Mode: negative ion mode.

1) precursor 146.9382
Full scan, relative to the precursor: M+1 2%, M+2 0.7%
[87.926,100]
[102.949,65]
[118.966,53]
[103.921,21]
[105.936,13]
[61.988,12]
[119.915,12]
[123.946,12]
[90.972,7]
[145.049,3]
Likely inorganic or metal-containing ion. Retention time: 5.4 min. Energy setting: 40.

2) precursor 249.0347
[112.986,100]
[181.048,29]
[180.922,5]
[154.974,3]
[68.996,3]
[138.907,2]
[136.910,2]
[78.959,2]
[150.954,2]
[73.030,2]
Likely inorganic or metal-containing ion. The spectrum may be mixed. Retention time: 5.4 min. Energy setting: 40.

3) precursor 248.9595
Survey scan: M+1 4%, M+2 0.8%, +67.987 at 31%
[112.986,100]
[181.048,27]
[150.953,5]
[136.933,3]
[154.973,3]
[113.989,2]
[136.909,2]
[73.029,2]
Likely inorganic or metal-containing ion. Retention time: 5.5 min. Energy setting: 40.

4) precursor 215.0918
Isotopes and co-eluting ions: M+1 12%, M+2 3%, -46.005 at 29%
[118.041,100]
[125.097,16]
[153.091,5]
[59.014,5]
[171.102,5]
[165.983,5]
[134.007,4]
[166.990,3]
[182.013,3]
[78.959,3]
Tentative composition C10H15O5-. The call may need more than this one scan. Retention time: 5.5 min. Energy setting: 40.

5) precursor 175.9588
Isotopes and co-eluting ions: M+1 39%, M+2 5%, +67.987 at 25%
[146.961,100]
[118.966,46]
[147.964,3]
Likely inorganic or metal-containing ion. Retention time: 5.5 min. Energy setting: 40.

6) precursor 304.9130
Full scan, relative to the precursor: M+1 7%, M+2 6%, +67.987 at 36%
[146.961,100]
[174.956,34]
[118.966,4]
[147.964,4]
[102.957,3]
Likely inorganic or metal-containing ion. Retention time: 5.5 min. Energy setting: 40.

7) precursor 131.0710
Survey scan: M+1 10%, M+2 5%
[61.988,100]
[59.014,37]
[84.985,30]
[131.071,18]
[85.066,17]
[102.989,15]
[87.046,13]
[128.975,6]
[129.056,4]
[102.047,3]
Composition C6H11O3-; not identified further. Some main peaks are unassigned, so the spectrum may be mixed. Retention time: 5.5 min. Energy setting: 40.

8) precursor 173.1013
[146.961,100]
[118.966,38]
Likely inorganic or metal-containing ion. The spectrum may be mixed. Retention time: 5.5 min. Energy setting: 40.

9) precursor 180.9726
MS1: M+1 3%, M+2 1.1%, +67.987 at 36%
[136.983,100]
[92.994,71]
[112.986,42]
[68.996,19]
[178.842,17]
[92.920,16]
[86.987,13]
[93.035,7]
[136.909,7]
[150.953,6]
Likely inorganic or metal-containing ion. Retention time: 5.5 min. Energy setting: 40.

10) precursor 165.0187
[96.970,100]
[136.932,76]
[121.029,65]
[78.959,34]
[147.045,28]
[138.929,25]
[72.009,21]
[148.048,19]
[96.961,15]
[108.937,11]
Ion C8H5O4-, likely [M-H]- of C8H6O4; structure open. Some main peaks are unassigned, so the spectrum may be mixed. The spectrum may be mixed. Retention time: 5.5 min. Energy setting: 40.

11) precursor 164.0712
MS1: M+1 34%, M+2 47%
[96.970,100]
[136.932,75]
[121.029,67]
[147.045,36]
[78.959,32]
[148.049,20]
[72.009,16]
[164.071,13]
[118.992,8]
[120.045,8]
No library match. No confident formula. Precursor loses NH3 to 147.045. Retention time: 5.5 min. Energy setting: 40.

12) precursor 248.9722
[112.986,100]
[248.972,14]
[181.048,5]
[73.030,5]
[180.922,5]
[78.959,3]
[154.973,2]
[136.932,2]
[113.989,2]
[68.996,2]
Likely inorganic or metal-containing ion. The spectrum may be mixed. Retention time: 5.5 min. Energy setting: 40.

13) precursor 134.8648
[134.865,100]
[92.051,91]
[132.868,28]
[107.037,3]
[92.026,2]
Likely inorganic or metal-containing ion. This scan alone may not settle the call. Retention time: 5.5 min. Energy setting: 40.

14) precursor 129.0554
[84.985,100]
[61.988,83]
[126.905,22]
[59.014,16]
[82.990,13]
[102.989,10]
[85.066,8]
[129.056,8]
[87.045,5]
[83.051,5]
Composition C6H9O3-; not identified further. Some main peaks are unassigned, so the spectrum may be mixed. The spectrum may be mixed. Retention time: 5.5 min. Energy setting: 40.

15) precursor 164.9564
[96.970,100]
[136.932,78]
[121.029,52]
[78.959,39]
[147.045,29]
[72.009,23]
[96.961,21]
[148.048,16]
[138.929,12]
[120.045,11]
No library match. No confident formula. The spectrum may be mixed. Retention time: 5.5 min. Energy setting: 40.

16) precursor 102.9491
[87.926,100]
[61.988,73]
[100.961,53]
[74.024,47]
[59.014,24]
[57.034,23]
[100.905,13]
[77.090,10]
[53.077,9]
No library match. No confident formula. The spectrum may be mixed. Retention time: 5.5 min. Energy setting: 40.

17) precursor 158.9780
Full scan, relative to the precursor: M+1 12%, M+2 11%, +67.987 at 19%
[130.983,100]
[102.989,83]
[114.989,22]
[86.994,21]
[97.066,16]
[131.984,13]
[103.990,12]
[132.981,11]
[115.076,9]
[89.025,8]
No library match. No confident formula. Precursor loses CO to 130.983, CO2 to 114.989. Retention time: 5.5 min. Energy setting: 40.

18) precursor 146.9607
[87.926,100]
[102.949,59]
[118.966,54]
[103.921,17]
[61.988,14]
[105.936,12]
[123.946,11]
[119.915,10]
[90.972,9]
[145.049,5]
Likely inorganic or metal-containing ion. The spectrum may be mixed. Retention time: 5.5 min. Energy setting: 40.

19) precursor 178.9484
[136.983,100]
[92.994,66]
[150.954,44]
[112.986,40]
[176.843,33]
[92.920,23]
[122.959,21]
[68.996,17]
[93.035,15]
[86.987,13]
Likely inorganic or metal-containing ion. The spectrum may be mixed. Retention time: 5.6 min. Energy setting: 40.

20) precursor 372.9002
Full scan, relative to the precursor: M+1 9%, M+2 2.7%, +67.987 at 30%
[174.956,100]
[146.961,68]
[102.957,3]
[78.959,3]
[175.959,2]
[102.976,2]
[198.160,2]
Likely inorganic or metal-containing ion. Retention time: 5.6 min. Energy setting: 40.

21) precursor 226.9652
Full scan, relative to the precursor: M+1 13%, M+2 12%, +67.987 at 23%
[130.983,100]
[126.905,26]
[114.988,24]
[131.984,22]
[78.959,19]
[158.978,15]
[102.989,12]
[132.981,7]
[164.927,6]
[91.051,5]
Likely inorganic or metal-containing ion. Retention time: 5.6 min. Energy setting: 40.

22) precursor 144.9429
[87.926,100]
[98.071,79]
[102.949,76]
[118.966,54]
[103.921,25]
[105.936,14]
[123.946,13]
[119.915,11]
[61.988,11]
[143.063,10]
Likely inorganic or metal-containing ion. The spectrum may be mixed. Retention time: 5.6 min. Energy setting: 40.

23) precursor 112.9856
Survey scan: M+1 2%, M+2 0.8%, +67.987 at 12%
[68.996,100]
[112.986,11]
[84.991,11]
[M-H]- of C2HF3O2, probably Trifluoroacetic acid, O=C(O)C(F)(F)F. This scan alone may not settle the call. Retention time: 5.6 min. Energy setting: 40.
Possible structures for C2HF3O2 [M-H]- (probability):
- 77% Trifluoroacetic acid, O=C(O)C(F)(F)F
- 23% something else
Peaks:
- 112.986 = C2F3O2- (precursor)
- 84.991 = CF3O- (CO lost)
- 68.996 = CF3- (CO2 lost)

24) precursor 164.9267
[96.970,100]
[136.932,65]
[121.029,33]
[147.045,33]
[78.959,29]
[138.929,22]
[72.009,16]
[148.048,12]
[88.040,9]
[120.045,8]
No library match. No confident formula. Precursor loses CO to 136.932. The spectrum may be mixed. Retention time: 5.6 min. Energy setting: 40.

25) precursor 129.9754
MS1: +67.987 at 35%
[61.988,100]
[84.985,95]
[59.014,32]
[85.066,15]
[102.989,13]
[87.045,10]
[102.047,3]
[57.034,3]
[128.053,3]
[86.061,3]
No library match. No confident formula. Retention time: 5.6 min. Energy setting: 40.

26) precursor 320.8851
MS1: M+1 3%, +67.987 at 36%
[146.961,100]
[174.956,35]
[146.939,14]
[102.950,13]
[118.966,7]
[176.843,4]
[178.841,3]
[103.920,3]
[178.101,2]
Likely inorganic or metal-containing ion. Retention time: 5.6 min. Energy setting: 40.

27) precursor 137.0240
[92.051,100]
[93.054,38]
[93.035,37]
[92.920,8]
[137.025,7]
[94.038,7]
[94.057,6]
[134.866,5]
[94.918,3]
Ion C7H5O3-, likely [M-H]- of C7H6O3; structure open. Some main peaks are unassigned, so the spectrum may be mixed. The spectrum may be mixed. Retention time: 5.6 min. Energy setting: 40.

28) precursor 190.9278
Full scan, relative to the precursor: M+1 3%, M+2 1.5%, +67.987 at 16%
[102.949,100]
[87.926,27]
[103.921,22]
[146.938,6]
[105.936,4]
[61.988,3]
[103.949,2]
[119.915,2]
Likely inorganic or metal-containing ion. Retention time: 5.6 min. Energy setting: 40.

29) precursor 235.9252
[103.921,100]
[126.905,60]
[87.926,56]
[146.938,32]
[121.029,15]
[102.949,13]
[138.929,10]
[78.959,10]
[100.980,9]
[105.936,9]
Likely inorganic or metal-containing ion. Retention time: 5.6 min. Energy setting: 40.

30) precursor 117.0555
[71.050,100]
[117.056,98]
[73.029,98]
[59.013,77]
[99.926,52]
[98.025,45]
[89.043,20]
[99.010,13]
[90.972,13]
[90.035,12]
Composition C5H9O3-; not identified further. This scan alone may not settle the call. The spectrum may be mixed. Retention time: 5.6 min. Energy setting: 40.
Peaks:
- 117.056 = C5H9O3- (precursor)
- 73.029 = C3H5O2- (C2H4O lost)
- 71.050 = C4H7O- (CH2O2 lost)
- 59.013 = C2H3O2- (C3H6O lost)

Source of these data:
Species: Caenorhabditis elegans
Method: negative mode
Fraction: 4.5-5 min
Treatment: heat shock
This injection: fractionation: fraction 4.5-5 min
Title: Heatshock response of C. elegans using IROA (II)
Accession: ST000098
